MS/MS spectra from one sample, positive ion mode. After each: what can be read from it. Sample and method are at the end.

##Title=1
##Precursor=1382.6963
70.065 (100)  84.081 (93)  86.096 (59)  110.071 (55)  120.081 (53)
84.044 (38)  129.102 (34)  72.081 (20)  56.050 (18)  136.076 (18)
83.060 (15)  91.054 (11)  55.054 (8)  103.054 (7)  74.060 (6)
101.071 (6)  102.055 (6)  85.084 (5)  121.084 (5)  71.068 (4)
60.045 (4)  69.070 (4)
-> Small ions: 136.076 C8H10NO+, 129.102 C6H13N2O+, 110.071 C5H8N3+, 103.054 C8H7+, 102.055 C4H8NO2+, 101.071 C4H9N2O+, 91.054 C7H7+, 86.096 C5H12N+, 84.081 C5H10N+, 84.044 C4H6NO+, 83.060 C4H7N2+, 74.060 C3H8NO+, 72.081 C4H10N+, 70.065 C4H8N+, 56.050 C3H6N+, 55.054 C4H7+. Elutes at 316 s.

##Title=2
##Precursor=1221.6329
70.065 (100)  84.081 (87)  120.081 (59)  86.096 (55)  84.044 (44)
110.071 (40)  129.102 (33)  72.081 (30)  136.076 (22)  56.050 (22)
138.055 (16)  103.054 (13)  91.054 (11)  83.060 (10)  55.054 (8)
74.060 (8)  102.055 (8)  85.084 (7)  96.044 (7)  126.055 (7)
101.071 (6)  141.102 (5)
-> Small ions: 138.055 C7H8NO2+, 136.076 C8H10NO+, 129.102 C6H13N2O+, 126.055 C6H8NO2+, 110.071 C5H8N3+, 103.054 C8H7+, 102.055 C4H8NO2+, 101.071 C4H9N2O+, 96.044 C5H6NO+, 91.054 C7H7+, 86.096 C5H12N+, 84.081 C5H10N+, 84.044 C4H6NO+, 83.060 C4H7N2+, 74.060 C3H8NO+, 72.081 C4H10N+, 70.065 C4H8N+, 56.050 C3H6N+, 55.054 C4H7+. Elutes at 319 s.

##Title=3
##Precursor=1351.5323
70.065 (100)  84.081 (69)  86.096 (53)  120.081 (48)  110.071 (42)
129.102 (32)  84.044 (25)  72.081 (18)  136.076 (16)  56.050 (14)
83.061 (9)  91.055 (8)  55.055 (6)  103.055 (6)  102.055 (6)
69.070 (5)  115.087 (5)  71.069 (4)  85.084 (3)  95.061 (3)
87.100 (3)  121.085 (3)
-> Small ions: 136.076 C8H10NO+, 129.102 C6H13N2O+, 110.071 C5H8N3+, 103.055 C8H7+, 102.055 C4H8NO2+, 91.055 C7H7+, 86.096 C5H12N+, 84.081 C5H10N+, 84.044 C4H6NO+, 83.061 C4H7N2+, 72.081 C4H10N+, 70.065 C4H8N+, 69.070 C5H9+, 56.050 C3H6N+, 55.055 C4H7+. Elutes at 328 s.

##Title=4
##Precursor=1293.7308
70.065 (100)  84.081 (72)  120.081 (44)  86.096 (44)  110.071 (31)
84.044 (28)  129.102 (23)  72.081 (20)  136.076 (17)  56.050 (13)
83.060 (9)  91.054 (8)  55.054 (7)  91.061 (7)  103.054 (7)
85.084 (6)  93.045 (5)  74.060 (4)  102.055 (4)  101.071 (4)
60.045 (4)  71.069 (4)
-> Small ions: 136.076 C8H10NO+, 129.102 C6H13N2O+, 110.071 C5H8N3+, 103.054 C8H7+, 91.054 C7H7+, 86.096 C5H12N+, 84.081 C5H10N+, 84.044 C4H6NO+, 83.060 C4H7N2+, 72.081 C4H10N+, 70.065 C4H8N+, 56.050 C3H6N+, 55.054 C4H7+. Elutes at 326 s.

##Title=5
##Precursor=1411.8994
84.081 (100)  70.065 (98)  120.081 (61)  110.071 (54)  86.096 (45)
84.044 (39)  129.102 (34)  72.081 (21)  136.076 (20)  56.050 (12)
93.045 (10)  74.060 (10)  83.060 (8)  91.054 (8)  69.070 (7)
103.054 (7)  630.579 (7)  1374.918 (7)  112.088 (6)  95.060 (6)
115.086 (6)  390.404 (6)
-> Small ions: 136.076 C8H10NO+, 129.102 C6H13N2O+, 115.086 C5H11N2O+, 110.071 C5H8N3+, 103.054 C8H7+, 95.060 C5H7N2+, 93.045 C5H5N2+, 91.054 C7H7+, 86.096 C5H12N+, 84.081 C5H10N+, 84.044 C4H6NO+, 83.060 C4H7N2+, 74.060 C3H8NO+, 72.081 C4H10N+, 70.065 C4H8N+, 69.070 C5H9+, 56.050 C3H6N+. Elutes at 336 s.

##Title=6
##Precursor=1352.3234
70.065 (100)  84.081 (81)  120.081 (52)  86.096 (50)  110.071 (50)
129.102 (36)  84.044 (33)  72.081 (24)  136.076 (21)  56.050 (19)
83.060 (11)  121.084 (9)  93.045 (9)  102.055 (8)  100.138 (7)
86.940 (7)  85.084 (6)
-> Small ions: 136.076 C8H10NO+, 129.102 C6H13N2O+, 110.071 C5H8N3+, 102.055 C4H8NO2+, 93.045 C5H5N2+, 86.096 C5H12N+, 84.081 C5H10N+, 84.044 C4H6NO+, 83.060 C4H7N2+, 72.081 C4H10N+, 70.065 C4H8N+, 56.050 C3H6N+. Elutes at 351 s.

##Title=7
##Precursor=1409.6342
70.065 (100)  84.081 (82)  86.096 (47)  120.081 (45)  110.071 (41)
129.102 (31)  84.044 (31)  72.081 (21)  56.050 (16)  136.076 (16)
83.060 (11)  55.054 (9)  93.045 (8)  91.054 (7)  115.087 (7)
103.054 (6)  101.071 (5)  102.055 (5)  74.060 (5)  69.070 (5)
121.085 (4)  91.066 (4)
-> Small ions: 136.076 C8H10NO+, 129.102 C6H13N2O+, 115.087 C5H11N2O+, 110.071 C5H8N3+, 103.054 C8H7+, 101.071 C4H9N2O+, 93.045 C5H5N2+, 91.054 C7H7+, 86.096 C5H12N+, 84.081 C5H10N+, 84.044 C4H6NO+, 83.060 C4H7N2+, 72.081 C4H10N+, 70.065 C4H8N+, 56.050 C3H6N+, 55.054 C4H7+. Elutes at 329 s.

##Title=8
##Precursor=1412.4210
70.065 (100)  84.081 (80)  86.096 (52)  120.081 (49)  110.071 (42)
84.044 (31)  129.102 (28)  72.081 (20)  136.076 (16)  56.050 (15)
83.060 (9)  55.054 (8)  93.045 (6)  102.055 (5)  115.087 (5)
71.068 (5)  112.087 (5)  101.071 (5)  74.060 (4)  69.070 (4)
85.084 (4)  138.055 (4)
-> Small ions: 136.076 C8H10NO+, 129.102 C6H13N2O+, 115.087 C5H11N2O+, 110.071 C5H8N3+, 102.055 C4H8NO2+, 93.045 C5H5N2+, 86.096 C5H12N+, 84.081 C5H10N+, 84.044 C4H6NO+, 83.060 C4H7N2+, 72.081 C4H10N+, 70.065 C4H8N+, 56.050 C3H6N+, 55.054 C4H7+. Elutes at 319 s.

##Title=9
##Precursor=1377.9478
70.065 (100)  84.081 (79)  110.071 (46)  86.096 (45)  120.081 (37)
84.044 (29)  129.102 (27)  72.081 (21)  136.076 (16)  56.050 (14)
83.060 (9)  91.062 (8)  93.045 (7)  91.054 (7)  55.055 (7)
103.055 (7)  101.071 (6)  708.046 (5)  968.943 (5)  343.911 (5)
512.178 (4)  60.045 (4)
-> Small ions: 136.076 C8H10NO+, 129.102 C6H13N2O+, 110.071 C5H8N3+, 103.055 C8H7+, 101.071 C4H9N2O+, 93.045 C5H5N2+, 91.054 C7H7+, 86.096 C5H12N+, 84.081 C5H10N+, 84.044 C4H6NO+, 83.060 C4H7N2+, 72.081 C4H10N+, 70.065 C4H8N+, 56.050 C3H6N+, 55.055 C4H7+. Elutes at 322 s.

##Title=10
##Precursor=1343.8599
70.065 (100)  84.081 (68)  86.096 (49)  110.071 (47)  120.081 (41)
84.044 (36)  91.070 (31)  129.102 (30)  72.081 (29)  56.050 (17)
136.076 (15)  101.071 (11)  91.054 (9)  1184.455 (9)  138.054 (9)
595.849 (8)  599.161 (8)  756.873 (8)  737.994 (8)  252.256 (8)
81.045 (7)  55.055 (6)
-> Small ions: 136.076 C8H10NO+, 129.102 C6H13N2O+, 110.071 C5H8N3+, 101.071 C4H9N2O+, 91.054 C7H7+, 86.096 C5H12N+, 84.081 C5H10N+, 84.044 C4H6NO+, 81.045 C4H5N2+, 72.081 C4H10N+, 70.065 C4H8N+, 56.050 C3H6N+. Elutes at 321 s.

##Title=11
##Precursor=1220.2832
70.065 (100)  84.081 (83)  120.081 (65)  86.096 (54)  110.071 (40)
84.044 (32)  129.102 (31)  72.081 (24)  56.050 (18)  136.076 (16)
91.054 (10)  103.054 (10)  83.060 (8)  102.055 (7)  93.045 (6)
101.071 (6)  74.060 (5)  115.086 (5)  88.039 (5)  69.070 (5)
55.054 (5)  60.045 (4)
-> Small ions: 136.076 C8H10NO+, 129.102 C6H13N2O+, 110.071 C5H8N3+, 103.054 C8H7+, 102.055 C4H8NO2+, 101.071 C4H9N2O+, 93.045 C5H5N2+, 91.054 C7H7+, 86.096 C5H12N+, 84.081 C5H10N+, 84.044 C4H6NO+, 83.060 C4H7N2+, 74.060 C3H8NO+, 72.081 C4H10N+, 70.065 C4H8N+, 56.050 C3H6N+. Elutes at 329 s.

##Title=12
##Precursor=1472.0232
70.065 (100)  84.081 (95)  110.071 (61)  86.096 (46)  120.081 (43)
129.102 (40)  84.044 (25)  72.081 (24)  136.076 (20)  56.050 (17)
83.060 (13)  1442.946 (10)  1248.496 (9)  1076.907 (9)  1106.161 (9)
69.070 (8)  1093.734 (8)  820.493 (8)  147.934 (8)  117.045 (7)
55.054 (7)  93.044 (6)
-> Small ions: 136.076 C8H10NO+, 129.102 C6H13N2O+, 117.045 C7H5N2+, 110.071 C5H8N3+, 93.044 C5H5N2+, 86.096 C5H12N+, 84.081 C5H10N+, 84.044 C4H6NO+, 83.060 C4H7N2+, 72.081 C4H10N+, 70.065 C4H8N+, 69.070 C5H9+, 56.050 C3H6N+, 55.054 C4H7+. Elutes at 351 s.

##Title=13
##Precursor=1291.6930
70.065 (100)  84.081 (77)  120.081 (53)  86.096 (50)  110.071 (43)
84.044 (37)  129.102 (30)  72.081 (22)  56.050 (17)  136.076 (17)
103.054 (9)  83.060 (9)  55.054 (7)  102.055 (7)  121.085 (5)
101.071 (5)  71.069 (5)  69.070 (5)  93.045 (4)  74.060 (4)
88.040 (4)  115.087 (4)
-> Small ions: 136.076 C8H10NO+, 129.102 C6H13N2O+, 110.071 C5H8N3+, 103.054 C8H7+, 102.055 C4H8NO2+, 101.071 C4H9N2O+, 86.096 C5H12N+, 84.081 C5H10N+, 84.044 C4H6NO+, 83.060 C4H7N2+, 72.081 C4H10N+, 70.065 C4H8N+, 56.050 C3H6N+, 55.054 C4H7+. Elutes at 318 s.

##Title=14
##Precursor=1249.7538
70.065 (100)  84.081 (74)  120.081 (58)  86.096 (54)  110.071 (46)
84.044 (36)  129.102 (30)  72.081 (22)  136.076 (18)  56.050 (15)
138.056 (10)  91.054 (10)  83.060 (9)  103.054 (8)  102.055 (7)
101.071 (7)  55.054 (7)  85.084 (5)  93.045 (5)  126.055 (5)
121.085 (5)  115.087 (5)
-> Small ions: 136.076 C8H10NO+, 129.102 C6H13N2O+, 126.055 C6H8NO2+, 110.071 C5H8N3+, 103.054 C8H7+, 102.055 C4H8NO2+, 101.071 C4H9N2O+, 93.045 C5H5N2+, 91.054 C7H7+, 86.096 C5H12N+, 84.081 C5H10N+, 84.044 C4H6NO+, 83.060 C4H7N2+, 72.081 C4H10N+, 70.065 C4H8N+, 56.050 C3H6N+, 55.054 C4H7+. Elutes at 318 s.

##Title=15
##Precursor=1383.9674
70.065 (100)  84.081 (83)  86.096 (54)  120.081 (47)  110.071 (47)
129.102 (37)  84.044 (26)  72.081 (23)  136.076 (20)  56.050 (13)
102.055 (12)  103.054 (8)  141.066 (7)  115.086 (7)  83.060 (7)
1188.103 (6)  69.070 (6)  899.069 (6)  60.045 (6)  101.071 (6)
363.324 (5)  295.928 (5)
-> Small ions: 141.066 C6H9N2O2+, 136.076 C8H10NO+, 129.102 C6H13N2O+, 115.086 C5H11N2O+, 110.071 C5H8N3+, 103.054 C8H7+, 102.055 C4H8NO2+, 101.071 C4H9N2O+, 86.096 C5H12N+, 84.081 C5H10N+, 84.044 C4H6NO+, 83.060 C4H7N2+, 72.081 C4H10N+, 70.065 C4H8N+, 69.070 C5H9+, 60.045 C2H6NO+, 56.050 C3H6N+. Elutes at 328 s.

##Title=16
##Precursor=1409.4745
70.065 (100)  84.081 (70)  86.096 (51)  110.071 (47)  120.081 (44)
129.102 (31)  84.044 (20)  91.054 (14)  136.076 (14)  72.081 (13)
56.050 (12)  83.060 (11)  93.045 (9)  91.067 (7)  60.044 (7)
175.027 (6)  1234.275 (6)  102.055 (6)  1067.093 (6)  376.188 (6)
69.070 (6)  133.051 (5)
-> Small ions: 136.076 C8H10NO+, 133.051 C6H5N4+, 129.102 C6H13N2O+, 110.071 C5H8N3+, 102.055 C4H8NO2+, 93.045 C5H5N2+, 91.054 C7H7+, 86.096 C5H12N+, 84.081 C5H10N+, 84.044 C4H6NO+, 83.060 C4H7N2+, 72.081 C4H10N+, 70.065 C4H8N+, 69.070 C5H9+, 60.044 C2H6NO+, 56.050 C3H6N+. Elutes at 345 s.

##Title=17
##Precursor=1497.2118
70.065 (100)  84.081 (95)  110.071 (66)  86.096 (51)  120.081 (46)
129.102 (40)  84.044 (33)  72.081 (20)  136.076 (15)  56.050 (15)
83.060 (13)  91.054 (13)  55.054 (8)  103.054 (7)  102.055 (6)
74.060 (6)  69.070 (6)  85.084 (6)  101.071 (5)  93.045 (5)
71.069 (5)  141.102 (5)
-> Small ions: 136.076 C8H10NO+, 129.102 C6H13N2O+, 110.071 C5H8N3+, 103.054 C8H7+, 102.055 C4H8NO2+, 101.071 C4H9N2O+, 93.045 C5H5N2+, 91.054 C7H7+, 86.096 C5H12N+, 84.081 C5H10N+, 84.044 C4H6NO+, 83.060 C4H7N2+, 74.060 C3H8NO+, 72.081 C4H10N+, 70.065 C4H8N+, 69.070 C5H9+, 56.050 C3H6N+, 55.054 C4H7+. Elutes at 341 s.

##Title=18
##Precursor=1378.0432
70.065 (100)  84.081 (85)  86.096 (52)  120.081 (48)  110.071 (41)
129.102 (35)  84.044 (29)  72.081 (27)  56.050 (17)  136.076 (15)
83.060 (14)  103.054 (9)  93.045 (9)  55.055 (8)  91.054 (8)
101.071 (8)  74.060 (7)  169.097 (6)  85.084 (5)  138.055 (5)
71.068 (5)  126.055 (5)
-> Small ions: 169.097 C8H13N2O2+, 138.055 C7H8NO2+, 136.076 C8H10NO+, 129.102 C6H13N2O+, 126.055 C6H8NO2+, 110.071 C5H8N3+, 103.054 C8H7+, 101.071 C4H9N2O+, 93.045 C5H5N2+, 91.054 C7H7+, 86.096 C5H12N+, 84.081 C5H10N+, 84.044 C4H6NO+, 83.060 C4H7N2+, 74.060 C3H8NO+, 72.081 C4H10N+, 70.065 C4H8N+, 56.050 C3H6N+, 55.055 C4H7+. Elutes at 318 s.

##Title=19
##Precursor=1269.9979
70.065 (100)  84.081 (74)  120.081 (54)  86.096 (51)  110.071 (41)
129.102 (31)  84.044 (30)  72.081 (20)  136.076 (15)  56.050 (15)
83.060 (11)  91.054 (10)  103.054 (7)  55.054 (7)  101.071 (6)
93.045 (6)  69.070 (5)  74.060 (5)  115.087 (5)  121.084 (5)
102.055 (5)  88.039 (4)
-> Small ions: 136.076 C8H10NO+, 129.102 C6H13N2O+, 110.071 C5H8N3+, 103.054 C8H7+, 101.071 C4H9N2O+, 93.045 C5H5N2+, 91.054 C7H7+, 86.096 C5H12N+, 84.081 C5H10N+, 84.044 C4H6NO+, 83.060 C4H7N2+, 72.081 C4H10N+, 70.065 C4H8N+, 69.070 C5H9+, 56.050 C3H6N+, 55.054 C4H7+. Elutes at 319 s.

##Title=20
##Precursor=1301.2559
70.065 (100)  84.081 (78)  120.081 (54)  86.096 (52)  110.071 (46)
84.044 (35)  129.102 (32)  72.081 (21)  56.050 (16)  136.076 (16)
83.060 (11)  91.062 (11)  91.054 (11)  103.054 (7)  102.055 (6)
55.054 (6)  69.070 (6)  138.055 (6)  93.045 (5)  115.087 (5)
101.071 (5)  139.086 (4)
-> Small ions: 138.055 C7H8NO2+, 136.076 C8H10NO+, 129.102 C6H13N2O+, 115.087 C5H11N2O+, 110.071 C5H8N3+, 103.054 C8H7+, 102.055 C4H8NO2+, 93.045 C5H5N2+, 91.054 C7H7+, 86.096 C5H12N+, 84.081 C5H10N+, 84.044 C4H6NO+, 83.060 C4H7N2+, 72.081 C4H10N+, 70.065 C4H8N+, 69.070 C5H9+, 56.050 C3H6N+, 55.054 C4H7+. Elutes at 318 s.

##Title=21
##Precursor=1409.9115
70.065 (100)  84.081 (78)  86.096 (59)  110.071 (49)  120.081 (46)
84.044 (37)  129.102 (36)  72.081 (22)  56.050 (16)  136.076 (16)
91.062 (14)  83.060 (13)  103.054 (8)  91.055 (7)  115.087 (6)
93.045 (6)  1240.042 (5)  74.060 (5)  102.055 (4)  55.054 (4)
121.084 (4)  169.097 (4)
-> Small ions: 136.076 C8H10NO+, 129.102 C6H13N2O+, 115.087 C5H11N2O+, 110.071 C5H8N3+, 103.054 C8H7+, 93.045 C5H5N2+, 91.055 C7H7+, 86.096 C5H12N+, 84.081 C5H10N+, 84.044 C4H6NO+, 83.060 C4H7N2+, 72.081 C4H10N+, 70.065 C4H8N+, 56.050 C3H6N+. Elutes at 332 s.

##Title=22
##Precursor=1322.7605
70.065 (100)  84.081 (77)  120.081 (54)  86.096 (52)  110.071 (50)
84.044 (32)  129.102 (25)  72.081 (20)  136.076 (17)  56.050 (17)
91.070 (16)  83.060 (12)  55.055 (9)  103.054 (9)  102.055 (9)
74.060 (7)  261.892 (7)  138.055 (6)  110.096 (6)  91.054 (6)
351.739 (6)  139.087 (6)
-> Small ions: 138.055 C7H8NO2+, 136.076 C8H10NO+, 129.102 C6H13N2O+, 110.071 C5H8N3+, 103.054 C8H7+, 102.055 C4H8NO2+, 91.054 C7H7+, 86.096 C5H12N+, 84.081 C5H10N+, 84.044 C4H6NO+, 83.060 C4H7N2+, 74.060 C3H8NO+, 72.081 C4H10N+, 70.065 C4H8N+, 56.050 C3H6N+, 55.055 C4H7+. Elutes at 325 s.

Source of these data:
Organism: Mus musculus
MS platform: Q Exactive
Sample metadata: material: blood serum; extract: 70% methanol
Dataset: BAAT knockout mouse metabolome
Tags: Mouse, bile acid, BAAT
